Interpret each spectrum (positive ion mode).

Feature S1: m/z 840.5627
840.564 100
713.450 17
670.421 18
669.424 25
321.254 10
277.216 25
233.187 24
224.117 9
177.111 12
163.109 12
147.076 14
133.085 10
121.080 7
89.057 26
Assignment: The ion is C42H82NO15+. A better scan would help confirm this. It comes off at 764 s.
Fragment ions: 840.564 C42H82NO15+ (precursor) | 321.254 C24H33+

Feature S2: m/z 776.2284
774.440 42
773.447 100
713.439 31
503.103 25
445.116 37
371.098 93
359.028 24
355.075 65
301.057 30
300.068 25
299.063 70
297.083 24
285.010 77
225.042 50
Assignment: Likely siloxane background ion. A better scan would help confirm this. It comes off at 765 s.

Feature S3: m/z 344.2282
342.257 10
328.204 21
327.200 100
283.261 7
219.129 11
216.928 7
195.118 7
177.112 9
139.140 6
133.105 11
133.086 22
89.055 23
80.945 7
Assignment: heptaethylene glycol, OCCOCCOCCOCCOCCOCCOCCO; C14H30O8, [M+NH4]+. No standard was run. A better scan would help confirm this. It comes off at 766 s.
Structure candidates for C14H30O8 [M+NH4]+, most likely first: heptaethylene glycol, OCCOCCOCCOCCOCCOCCOCCO: 0.90 | something else: 0.10
Fragment ions: 327.200 C14H31O8+

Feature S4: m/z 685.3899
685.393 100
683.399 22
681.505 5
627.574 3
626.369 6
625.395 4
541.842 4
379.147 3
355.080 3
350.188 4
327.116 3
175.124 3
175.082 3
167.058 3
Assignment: The ion is C34H62KO11+. Another ion of the same compound would help confirm this. It comes off at 771 s.

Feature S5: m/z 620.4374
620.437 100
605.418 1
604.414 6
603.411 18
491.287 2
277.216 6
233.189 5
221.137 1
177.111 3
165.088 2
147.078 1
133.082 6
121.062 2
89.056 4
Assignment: [M+NH4]+ of C32H58O10; best candidate, uncertain: Igepal CA, CC(C)(C)CC(C)(C)c1ccc(OCCOCCOCCOCCOCCOCCOCCOCCOCCO)cc1. Likely class: Benzene and substituted derivatives. It comes off at 774 s.
Structure candidates for C32H58O10 [M+NH4]+, most likely first: Igepal CA, CC(C)(C)CC(C)(C)c1ccc(OCCOCCOCCOCCOCCOCCOCCOCCOCCO)cc1: 0.60 | CCCCCCCCc1ccc(OCCOCCOCCOCCOCCOCCOCCOCCOCCO)cc1: 0.13 | something else: 0.27
Fragment ions: 620.437 C32H62NO10+ (precursor) | 603.411 C32H59O10+ | 491.287 C24H43O10+ | 221.137 C10H21O5+

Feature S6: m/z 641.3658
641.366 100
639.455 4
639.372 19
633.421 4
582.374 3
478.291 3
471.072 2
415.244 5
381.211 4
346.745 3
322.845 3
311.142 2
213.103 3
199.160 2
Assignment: The ion is C32H58KO10+. Another ion of the same compound would help confirm this. It comes off at 776 s.

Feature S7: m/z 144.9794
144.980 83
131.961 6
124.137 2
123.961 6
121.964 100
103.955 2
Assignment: Likely inorganic or metal-containing ion. A better scan would help confirm this. It comes off at 780 s.

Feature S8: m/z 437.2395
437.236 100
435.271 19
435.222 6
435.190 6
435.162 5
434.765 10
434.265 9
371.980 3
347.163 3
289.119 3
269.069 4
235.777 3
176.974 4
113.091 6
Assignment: Best ion formula, uncertain: C18H38NaO10+. Another ion of the same compound would help confirm this. It comes off at 782 s.

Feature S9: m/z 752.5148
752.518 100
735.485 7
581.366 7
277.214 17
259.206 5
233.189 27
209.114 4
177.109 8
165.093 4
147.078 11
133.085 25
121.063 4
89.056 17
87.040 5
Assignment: [M+NH4]+ of C38H70O13; a weak lead is CC(C)(C)CC(C)(C)c1ccc(OCCOCCOCCOCCOCCOCCOCCOCCOCCOCCOCCOCCO)cc1 or something close to it. It comes off at 783 s.
Structure candidates for C38H70O13 [M+NH4]+, most likely first: CC(C)(C)CC(C)(C)c1ccc(OCCOCCOCCOCCOCCOCCOCCOCCOCCOCCOCCOCCO)cc1: 0.47 | CCCCCCCCc1ccc(OCCOCCOCCOCCOCCOCCOCCOCCOCCOCCOCCOCCO)cc1: 0.12 | something else: 0.41
Fragment ions: 752.518 C38H74NO13+ (precursor) | 735.485 C38H71O13+ | 259.206 C18H27O+

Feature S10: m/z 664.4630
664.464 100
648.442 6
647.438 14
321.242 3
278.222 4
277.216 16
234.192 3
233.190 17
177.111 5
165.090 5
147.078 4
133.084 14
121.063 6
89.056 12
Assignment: [M+NH4]+ of C34H62O11; best candidate, uncertain: Oxtoxynol-10, CC(C)(C)CC(C)(C)c1ccc(OCCOCCOCCOCCOCCOCCOCCOCCOCCOCCO)cc1. Likely class: Benzene and substituted derivatives. It comes off at 783 s.
Structure candidates for C34H62O11 [M+NH4]+, most likely first: Oxtoxynol-10, CC(C)(C)CC(C)(C)c1ccc(OCCOCCOCCOCCOCCOCCOCCOCCOCCOCCO)cc1: 0.58 | CCCCCCCCc1ccc(OCCOCCOCCOCCOCCOCCOCCOCCOCCOCCO)cc1: 0.10 | CCCCCC(C)(C)c1ccc(OCCOCCOCCOCCOCCOCCOCCOCCOCCOCCO)cc1: 0.04 | something else: 0.28
Fragment ions: 664.464 C34H66NO11+ (precursor) | 647.438 C34H63O11+ | 321.242 C20H33O3+

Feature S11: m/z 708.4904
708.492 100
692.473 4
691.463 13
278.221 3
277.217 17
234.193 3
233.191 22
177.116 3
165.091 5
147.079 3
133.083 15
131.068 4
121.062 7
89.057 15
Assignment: [M+NH4]+ of C36H66O12; best candidate, uncertain: Octoxynol-11, CC(C)(C)CC(C)(C)c1ccc(OCCOCCOCCOCCOCCOCCOCCOCCOCCOCCOCCO)cc1. It comes off at 785 s.
Structure candidates for C36H66O12 [M+NH4]+, most likely first: Octoxynol-11, CC(C)(C)CC(C)(C)c1ccc(OCCOCCOCCOCCOCCOCCOCCOCCOCCOCCOCCO)cc1: 0.51 | CCCCCCCCc1ccc(OCCOCCOCCOCCOCCOCCOCCOCCOCCOCCOCCO)cc1: 0.11 | something else: 0.38
Fragment ions: 708.492 C36H70NO12+ (precursor) | 691.463 C36H67O12+ | 147.079 C10H11O+

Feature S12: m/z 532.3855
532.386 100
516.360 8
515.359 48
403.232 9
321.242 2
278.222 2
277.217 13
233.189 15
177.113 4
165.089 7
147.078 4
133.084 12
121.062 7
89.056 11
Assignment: Likely CC(C)(C)CC(C)(C)c1ccc(OCCOCCOCCOCCOCCOCCOCCO)cc1 (C28H50O8, [M+NH4]+). It comes off at 786 s.
Structure candidates for C28H50O8 [M+NH4]+, most likely first: CC(C)(C)CC(C)(C)c1ccc(OCCOCCOCCOCCOCCOCCOCCO)cc1: 0.76 | CCCCCC(C)(C)c1ccc(OCCOCCOCCOCCOCCOCCOCCO)cc1: 0.04 | something else: 0.20
Fragment ions: 532.386 C28H54NO8+ (precursor) | 515.359 C28H51O8+ | 403.232 C20H35O8+ from *c1ccc(OCCOCCOCCOCCOCCOCCOCCO)cc1

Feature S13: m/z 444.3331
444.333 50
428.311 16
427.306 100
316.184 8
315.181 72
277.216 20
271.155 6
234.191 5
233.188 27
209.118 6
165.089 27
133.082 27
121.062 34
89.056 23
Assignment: Likely CC(C)(C)CC(C)(C)c1ccc(OCCOCCOCCOCCOCCO)cc1 (C24H42O6, [M+NH4]+). Likely class: Benzene and substituted derivatives. It comes off at 788 s.
Structure candidates for C24H42O6 [M+NH4]+, most likely first: CC(C)(C)CC(C)(C)c1ccc(OCCOCCOCCOCCOCCO)cc1: 0.73 | CCCCCC(C)(C)c1ccc(OCCOCCOCCOCCOCCO)cc1: 0.05 | something else: 0.22
Fragment ions: 444.333 C24H46NO6+ (precursor) | 427.306 C24H43O6+ | 315.181 C16H27O6+ from *c1ccc(OCCOCCOCCOCCOCCO)cc1 | 271.155 C14H23O5+ | 209.118 C12H17O3+

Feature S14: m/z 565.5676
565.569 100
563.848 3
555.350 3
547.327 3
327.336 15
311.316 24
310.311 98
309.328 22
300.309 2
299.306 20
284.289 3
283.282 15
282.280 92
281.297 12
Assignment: Likely N-[2-(hexadecanoylamino)ethyl]octadecanamide, CCCCCCCCCCCCCCCCCC(=O)NCCNC(=O)CCCCCCCCCCCCCCC or a close isomer (C36H72N2O2, [M+H]+). Likely class: Fatty Acyls. It comes off at 788 s.
Structure candidates for C36H72N2O2 [M+H]+, most likely first: N-[2-(hexadecanoylamino)ethyl]octadecanamide, CCCCCCCCCCCCCCCCCC(=O)NCCNC(=O)CCCCCCCCCCCCCCC: 0.73 | something else: 0.27
Fragment ions: 565.569 C36H73N2O2+ (precursor) | 327.336 C20H43N2O+ | 310.311 C20H40NO+ | 309.328 C20H41N2+ | 299.306 C18H39N2O+ | 282.280 C18H36NO+

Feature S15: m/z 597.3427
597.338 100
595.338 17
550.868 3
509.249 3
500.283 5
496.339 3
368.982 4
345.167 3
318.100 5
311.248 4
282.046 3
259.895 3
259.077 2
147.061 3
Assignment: The ion is C30H54KO9+. Another ion of the same compound would help confirm this. It comes off at 788 s.

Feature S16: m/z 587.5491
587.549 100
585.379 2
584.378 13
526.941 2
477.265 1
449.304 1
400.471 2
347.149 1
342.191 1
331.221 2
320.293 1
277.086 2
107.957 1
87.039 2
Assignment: The ion is C36H72N2NaO2+. Another ion of the same compound would help confirm this. It comes off at 791 s.

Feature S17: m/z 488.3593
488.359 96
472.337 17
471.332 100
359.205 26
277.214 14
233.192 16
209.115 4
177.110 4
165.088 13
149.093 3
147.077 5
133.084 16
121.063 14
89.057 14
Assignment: Likely CC(C)(C)CC(C)(C)c1ccc(OCCOCCOCCOCCOCCOCCO)cc1 (C26H46O7, [M+NH4]+). Likely class: Benzene and substituted derivatives. It comes off at 792 s.
Structure candidates for C26H46O7 [M+NH4]+, most likely first: CC(C)(C)CC(C)(C)c1ccc(OCCOCCOCCOCCOCCOCCO)cc1: 0.76 | something else: 0.24
Fragment ions: 488.359 C26H50NO7+ (precursor) | 471.332 C26H47O7+ | 359.205 C18H31O7+ from *c1ccc(OCCOCCOCCOCCOCCOCCO)cc1 | 209.115 C12H17O3+

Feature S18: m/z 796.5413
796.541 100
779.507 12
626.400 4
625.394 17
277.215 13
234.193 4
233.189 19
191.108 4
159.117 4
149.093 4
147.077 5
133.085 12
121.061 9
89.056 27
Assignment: The ion is C40H78NO14+. A better scan would help confirm this. It comes off at 792 s.

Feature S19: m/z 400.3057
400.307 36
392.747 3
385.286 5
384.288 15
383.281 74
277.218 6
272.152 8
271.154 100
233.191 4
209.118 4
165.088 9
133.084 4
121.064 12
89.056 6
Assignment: [M+NH4]+ of C22H38O5; best candidate, uncertain: Triton X-45(n=4), CC(C)(C)CC(C)(C)c1ccc(OCCOCCOCCOCCO)cc1. It comes off at 797 s.
Structure candidates for C22H38O5 [M+NH4]+, most likely first: Triton X-45(n=4), CC(C)(C)CC(C)(C)c1ccc(OCCOCCOCCOCCO)cc1: 0.68 | CCCCCC(C)(C)c1ccc(OCCOCCOCCOCCO)cc1: 0.03 | something else: 0.29
Fragment ions: 400.307 C22H42NO5+ (precursor) | 383.281 C22H39O5+ | 271.154 C14H23O5+

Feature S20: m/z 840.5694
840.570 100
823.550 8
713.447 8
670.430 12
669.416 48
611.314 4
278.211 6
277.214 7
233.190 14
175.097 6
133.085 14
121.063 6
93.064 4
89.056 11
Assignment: The ion is C42H82NO15+. A better scan would help confirm this. It comes off at 797 s.
Fragment ions: 840.570 C42H82NO15+ (precursor) | 670.430 C32H64NO13+ | 278.211 C17H28NO2+ | 175.097 C8H15O4+

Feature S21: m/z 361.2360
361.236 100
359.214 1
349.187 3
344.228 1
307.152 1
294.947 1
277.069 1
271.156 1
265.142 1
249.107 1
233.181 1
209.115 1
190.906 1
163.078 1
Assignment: Best ion formula, uncertain: C20H34NaO4+. Another ion of the same compound would help confirm this. It comes off at 800 s.

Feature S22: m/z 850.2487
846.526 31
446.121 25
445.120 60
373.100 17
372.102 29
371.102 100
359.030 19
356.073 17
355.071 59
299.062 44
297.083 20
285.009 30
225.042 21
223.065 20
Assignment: Likely siloxane background ion. It comes off at 802 s.

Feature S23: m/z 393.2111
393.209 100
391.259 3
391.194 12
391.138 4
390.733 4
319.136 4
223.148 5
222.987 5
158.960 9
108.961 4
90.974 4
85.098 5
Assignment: The ion is C16H34NaO9+. Another ion of the same compound would help confirm this. It comes off at 802 s.

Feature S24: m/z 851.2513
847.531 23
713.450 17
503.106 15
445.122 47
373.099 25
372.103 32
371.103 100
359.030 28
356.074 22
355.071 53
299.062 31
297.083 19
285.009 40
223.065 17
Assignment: Likely siloxane background ion. It comes off at 803 s.

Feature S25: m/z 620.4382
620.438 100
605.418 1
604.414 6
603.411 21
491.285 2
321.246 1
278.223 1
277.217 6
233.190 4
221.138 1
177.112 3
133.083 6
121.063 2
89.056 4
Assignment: [M+NH4]+ of C32H58O10; best candidate, uncertain: Igepal CA, CC(C)(C)CC(C)(C)c1ccc(OCCOCCOCCOCCOCCOCCOCCOCCOCCO)cc1. Likely class: Benzene and substituted derivatives. It comes off at 807 s.
Structure candidates for C32H58O10 [M+NH4]+, most likely first: Igepal CA, CC(C)(C)CC(C)(C)c1ccc(OCCOCCOCCOCCOCCOCCOCCOCCOCCO)cc1: 0.60 | CCCCCCCCc1ccc(OCCOCCOCCOCCOCCOCCOCCOCCOCCO)cc1: 0.13 | something else: 0.27
Fragment ions: 620.438 C32H62NO10+ (precursor) | 603.411 C32H59O10+ | 491.285 C24H43O10+ | 221.138 C10H21O5+

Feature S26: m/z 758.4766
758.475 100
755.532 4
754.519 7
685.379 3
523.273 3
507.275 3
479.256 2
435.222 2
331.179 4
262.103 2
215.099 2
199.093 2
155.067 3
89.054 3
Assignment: Best ion formula, uncertain: C32H72NO18+. Another ion of the same compound would help confirm this. It comes off at 809 s.

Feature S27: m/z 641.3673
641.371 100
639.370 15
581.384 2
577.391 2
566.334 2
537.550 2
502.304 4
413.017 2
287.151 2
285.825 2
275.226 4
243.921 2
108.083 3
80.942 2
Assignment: The ion is C32H58KO10+. Another ion of the same compound would help confirm this. It comes off at 812 s.

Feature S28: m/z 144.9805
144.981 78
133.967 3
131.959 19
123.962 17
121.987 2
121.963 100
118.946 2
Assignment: Likely inorganic or metal-containing ion. It comes off at 815 s.

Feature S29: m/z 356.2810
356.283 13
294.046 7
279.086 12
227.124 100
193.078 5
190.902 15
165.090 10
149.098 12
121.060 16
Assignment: The ion is C20H38NO4+. A better scan would help confirm this. Much of the strong signal is not assigned to this ion. It comes off at 815 s.

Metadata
Acquired on: maXis 4G
Run details: run type: blank
Title: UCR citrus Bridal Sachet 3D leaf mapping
